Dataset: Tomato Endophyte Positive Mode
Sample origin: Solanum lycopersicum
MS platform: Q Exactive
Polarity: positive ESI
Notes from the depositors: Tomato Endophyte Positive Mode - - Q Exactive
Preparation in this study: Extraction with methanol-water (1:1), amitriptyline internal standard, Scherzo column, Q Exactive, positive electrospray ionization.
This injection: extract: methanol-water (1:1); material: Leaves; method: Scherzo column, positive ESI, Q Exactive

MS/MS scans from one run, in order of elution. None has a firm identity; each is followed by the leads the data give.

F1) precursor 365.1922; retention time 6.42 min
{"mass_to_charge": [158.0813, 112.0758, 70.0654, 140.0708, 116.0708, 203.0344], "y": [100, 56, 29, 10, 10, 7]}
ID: Tentative composition C15H29N2O8+. Class: Carboxylic acids and derivatives. Estimated probability 0.82.
Annotated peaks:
  158.0813 C7H12NO3+
  140.0708 C7H10NO2+
  116.0708 C5H10NO2+
  112.0758 C6H10NO+
  70.0654 C4H8N+

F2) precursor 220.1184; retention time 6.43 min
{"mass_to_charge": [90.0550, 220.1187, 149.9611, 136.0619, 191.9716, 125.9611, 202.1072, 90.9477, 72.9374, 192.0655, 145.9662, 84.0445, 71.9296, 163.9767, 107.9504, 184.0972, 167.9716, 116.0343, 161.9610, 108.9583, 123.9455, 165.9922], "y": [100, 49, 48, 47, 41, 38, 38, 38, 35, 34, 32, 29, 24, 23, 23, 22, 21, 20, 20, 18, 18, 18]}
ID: [M+H]+ of C9H17NO5; probably pantothenic acid, CC(C)(CO)C(O)C(=O)NCCC(=O)O or a near isomer. Some main peaks are unassigned, so the spectrum may be mixed.

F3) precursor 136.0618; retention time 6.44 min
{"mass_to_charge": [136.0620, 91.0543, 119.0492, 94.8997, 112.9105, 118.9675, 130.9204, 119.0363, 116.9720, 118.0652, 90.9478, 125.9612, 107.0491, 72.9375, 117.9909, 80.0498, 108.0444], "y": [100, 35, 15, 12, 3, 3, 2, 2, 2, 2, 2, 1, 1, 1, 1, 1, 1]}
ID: The ion is C5H6N5+.
